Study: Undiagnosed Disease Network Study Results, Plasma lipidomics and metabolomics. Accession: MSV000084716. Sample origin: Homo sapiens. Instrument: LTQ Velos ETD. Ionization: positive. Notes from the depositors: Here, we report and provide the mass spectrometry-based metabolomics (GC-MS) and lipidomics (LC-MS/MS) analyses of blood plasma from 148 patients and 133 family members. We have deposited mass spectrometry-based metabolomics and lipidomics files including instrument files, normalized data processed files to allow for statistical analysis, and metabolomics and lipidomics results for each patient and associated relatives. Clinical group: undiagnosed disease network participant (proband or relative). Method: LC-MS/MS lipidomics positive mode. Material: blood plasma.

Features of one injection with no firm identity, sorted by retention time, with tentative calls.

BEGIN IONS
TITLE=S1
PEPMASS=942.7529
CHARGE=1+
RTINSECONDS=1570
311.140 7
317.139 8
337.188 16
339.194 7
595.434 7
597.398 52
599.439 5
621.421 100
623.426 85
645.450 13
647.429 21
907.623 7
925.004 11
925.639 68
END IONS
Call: Ion formula probably C61H100NO6+.

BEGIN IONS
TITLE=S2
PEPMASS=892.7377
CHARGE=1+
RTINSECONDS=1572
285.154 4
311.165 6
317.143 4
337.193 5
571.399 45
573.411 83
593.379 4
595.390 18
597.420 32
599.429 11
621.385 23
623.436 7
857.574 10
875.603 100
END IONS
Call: Ion formula probably C57H98NO6+.

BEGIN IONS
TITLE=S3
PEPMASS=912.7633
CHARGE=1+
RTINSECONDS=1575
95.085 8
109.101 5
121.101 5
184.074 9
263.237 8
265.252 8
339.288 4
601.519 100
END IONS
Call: Ion formula probably C57H102NO7+.
Annotated peaks: 95.085 C7H11+ | 109.101 C8H13+ | 121.101 C9H13+ | 263.237 C18H31O+ | 265.252 C18H33O+ | 601.519 C39H69O4+

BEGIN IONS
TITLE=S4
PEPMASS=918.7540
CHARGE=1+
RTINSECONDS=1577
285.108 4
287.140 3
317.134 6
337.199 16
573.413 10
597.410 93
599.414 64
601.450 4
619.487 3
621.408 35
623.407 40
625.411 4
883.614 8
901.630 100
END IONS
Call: Ion formula probably C59H100NO6+.

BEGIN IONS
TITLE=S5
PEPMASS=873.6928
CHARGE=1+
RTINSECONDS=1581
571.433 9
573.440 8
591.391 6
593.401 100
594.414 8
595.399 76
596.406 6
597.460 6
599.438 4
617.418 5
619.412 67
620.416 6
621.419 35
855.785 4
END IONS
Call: Ion formula C55H94NaO6+; adduct and structure open. A better scan would help confirm this.

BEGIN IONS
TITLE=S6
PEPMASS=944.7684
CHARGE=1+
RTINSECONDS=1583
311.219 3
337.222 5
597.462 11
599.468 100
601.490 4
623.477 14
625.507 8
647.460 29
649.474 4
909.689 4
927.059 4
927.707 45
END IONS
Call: Ion formula probably C61H102NO6+.
Annotated peaks: 599.468 C38H63O5+

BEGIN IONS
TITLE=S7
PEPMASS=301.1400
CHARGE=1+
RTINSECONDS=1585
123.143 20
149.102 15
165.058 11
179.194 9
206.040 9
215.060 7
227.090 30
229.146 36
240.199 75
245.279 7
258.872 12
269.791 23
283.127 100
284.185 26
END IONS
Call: Ion formula probably C16H22NaO4+. A better scan would help confirm this.

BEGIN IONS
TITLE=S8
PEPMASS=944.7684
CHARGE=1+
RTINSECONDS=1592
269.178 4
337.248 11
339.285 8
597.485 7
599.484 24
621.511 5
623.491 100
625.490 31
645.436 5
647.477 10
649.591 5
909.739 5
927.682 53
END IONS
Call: Ion formula probably C61H102NO6+. (p = 0.85).
Annotated peaks: 599.484 C42H63O2+ | 623.491 C40H65NO4+• | 649.591 C45H77O2+

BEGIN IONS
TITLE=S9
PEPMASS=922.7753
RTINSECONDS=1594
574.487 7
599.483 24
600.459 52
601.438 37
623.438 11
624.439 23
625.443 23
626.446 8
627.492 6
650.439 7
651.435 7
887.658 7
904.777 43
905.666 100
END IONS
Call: Ion formula probably C59H102NO6+. What was isolated is the M+2 isotope of that ion.

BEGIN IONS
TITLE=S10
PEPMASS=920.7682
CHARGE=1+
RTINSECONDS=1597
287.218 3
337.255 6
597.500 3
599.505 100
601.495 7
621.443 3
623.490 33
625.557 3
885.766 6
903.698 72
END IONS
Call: Ion formula probably C59H102NO6+. (p = 0.85).
Annotated peaks: 599.505 C39H67O4+ | 623.490 C40H65NO4+•

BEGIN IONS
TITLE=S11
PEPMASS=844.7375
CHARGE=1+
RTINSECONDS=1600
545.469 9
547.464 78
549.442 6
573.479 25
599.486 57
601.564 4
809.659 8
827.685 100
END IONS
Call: Ion formula C53H98NO6+; adduct and structure open. A better scan would help confirm this.

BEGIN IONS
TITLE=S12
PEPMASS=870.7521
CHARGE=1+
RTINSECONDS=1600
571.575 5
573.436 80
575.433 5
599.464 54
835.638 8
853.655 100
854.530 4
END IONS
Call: Ion formula C55H100NO6+; adduct and structure open. A better scan would help confirm this.

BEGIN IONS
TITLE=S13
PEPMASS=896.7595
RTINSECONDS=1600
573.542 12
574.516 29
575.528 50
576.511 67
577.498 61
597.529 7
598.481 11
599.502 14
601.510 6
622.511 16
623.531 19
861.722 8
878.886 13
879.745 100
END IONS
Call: Ion formula probably C57H100NO6+. What was isolated is the M+2 isotope of that ion. (p = 0.54)

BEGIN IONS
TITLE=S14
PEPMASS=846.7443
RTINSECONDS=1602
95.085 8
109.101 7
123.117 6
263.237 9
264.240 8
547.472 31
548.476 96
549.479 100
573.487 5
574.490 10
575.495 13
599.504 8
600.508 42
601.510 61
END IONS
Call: Ion formula C53H98NO6+; adduct and structure open. What was isolated is the M+2 isotope of that ion.

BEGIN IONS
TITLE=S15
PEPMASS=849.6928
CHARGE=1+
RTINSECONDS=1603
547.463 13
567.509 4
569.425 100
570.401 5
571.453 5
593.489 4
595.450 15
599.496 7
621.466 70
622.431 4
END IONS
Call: Ion formula C53H94NaO6+; adduct and structure open. A better scan would help confirm this.

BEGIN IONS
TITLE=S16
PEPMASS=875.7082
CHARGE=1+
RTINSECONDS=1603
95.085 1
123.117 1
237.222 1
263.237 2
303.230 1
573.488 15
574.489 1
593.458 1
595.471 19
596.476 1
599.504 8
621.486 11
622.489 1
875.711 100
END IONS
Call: Ion formula probably C55H96NaO6+.
Annotated peaks: 95.085 C7H11+ | 237.222 C16H29O+ | 263.237 C18H31O+ | 303.230 C18H32NaO2+ | 573.488 C37H65O4+ | 593.458 C39H61O4+ | 599.504 C39H67O4+ | 875.711 C55H96NaO6+ (precursor)

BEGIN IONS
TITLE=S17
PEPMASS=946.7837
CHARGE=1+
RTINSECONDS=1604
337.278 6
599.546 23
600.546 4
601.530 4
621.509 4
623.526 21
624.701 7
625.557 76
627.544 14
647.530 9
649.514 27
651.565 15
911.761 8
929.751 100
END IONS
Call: Ion formula C61H104NO6+; adduct and structure open.

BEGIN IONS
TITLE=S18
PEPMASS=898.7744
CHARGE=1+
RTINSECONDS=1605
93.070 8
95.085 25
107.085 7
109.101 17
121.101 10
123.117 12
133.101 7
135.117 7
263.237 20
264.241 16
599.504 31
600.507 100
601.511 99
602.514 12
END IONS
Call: Ion formula probably C57H102NO6+. What was isolated is the M+2 isotope of that ion.

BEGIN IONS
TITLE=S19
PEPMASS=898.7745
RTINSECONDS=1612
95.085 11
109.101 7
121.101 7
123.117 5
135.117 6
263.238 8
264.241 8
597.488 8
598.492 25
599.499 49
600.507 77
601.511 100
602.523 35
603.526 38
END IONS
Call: Ion formula C57H102NO6+; adduct and structure open. What was isolated is the M+2 isotope of that ion.

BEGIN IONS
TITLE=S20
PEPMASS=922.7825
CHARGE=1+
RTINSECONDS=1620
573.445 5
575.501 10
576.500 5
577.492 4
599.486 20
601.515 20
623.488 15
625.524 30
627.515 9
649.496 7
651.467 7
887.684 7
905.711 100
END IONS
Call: Ion formula C59H104NO6+; adduct and structure open. Some main peaks are unassigned, so the spectrum may be mixed.

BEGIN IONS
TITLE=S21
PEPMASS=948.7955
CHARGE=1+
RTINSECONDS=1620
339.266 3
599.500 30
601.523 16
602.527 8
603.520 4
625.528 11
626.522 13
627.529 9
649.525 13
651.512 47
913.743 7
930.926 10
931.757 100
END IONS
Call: Ion formula probably C61H106NO6+. A better scan would help confirm this.

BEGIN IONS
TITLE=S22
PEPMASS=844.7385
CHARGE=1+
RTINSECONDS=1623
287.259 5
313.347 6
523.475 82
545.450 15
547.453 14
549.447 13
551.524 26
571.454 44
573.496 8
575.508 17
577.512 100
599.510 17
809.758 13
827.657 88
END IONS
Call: Ion formula C53H98NO6+; adduct and structure open. A better scan would help confirm this.

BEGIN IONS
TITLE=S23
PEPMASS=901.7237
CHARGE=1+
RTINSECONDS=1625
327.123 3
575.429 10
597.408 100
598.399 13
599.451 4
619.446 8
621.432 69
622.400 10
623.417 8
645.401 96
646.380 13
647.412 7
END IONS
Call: Ion formula C57H98NaO6+; adduct and structure open. A better scan would help confirm this.

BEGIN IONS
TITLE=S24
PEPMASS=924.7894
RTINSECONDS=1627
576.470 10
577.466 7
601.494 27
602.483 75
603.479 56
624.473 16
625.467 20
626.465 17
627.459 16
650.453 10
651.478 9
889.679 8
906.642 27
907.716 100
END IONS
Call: Ion formula C59H104NO6+; adduct and structure open. What was isolated is the M+2 isotope of that ion.

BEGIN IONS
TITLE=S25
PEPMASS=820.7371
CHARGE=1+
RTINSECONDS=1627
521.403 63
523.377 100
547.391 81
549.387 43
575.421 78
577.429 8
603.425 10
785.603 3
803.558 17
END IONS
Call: Ion formula C51H98NO6+; adduct and structure open. A better scan would help confirm this. Some main peaks are unassigned, so the spectrum may be mixed.

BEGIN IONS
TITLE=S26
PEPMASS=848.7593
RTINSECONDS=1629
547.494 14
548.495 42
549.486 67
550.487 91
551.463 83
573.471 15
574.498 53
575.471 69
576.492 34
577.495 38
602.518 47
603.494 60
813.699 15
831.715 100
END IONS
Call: Ion formula C53H100NO6+; adduct and structure open. What was isolated is the M+2 isotope of that ion.

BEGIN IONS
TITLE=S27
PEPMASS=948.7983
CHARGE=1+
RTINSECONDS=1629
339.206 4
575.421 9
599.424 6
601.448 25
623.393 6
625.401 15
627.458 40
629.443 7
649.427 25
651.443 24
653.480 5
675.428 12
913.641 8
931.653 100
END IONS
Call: Ion formula probably C61H106NO6+. Some main peaks are unassigned, so the spectrum may be mixed.

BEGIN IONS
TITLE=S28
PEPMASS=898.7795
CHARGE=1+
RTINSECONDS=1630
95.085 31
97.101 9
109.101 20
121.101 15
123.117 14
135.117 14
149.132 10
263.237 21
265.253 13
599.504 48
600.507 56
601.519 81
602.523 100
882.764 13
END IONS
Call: Ion formula C57H104NO6+; adduct and structure open. (p = 0.99).
Annotated peaks: 95.085 C7H11+ | 97.101 C7H13+ | 109.101 C8H13+ | 121.101 C9H13+ | 123.117 C9H15+ | 135.117 C10H15+ | 149.132 C11H17+ | 263.237 C18H31O+ | 265.253 C18H33O+ | 599.504 C39H67O4+ | 601.519 C39H69O4+ | 882.764 C57H102O6+•

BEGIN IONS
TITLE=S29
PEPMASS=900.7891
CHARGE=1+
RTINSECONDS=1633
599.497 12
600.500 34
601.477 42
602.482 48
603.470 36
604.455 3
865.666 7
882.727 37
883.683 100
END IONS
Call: Ion formula probably C57H104NO6+. What was isolated is the M+2 isotope of that ion.
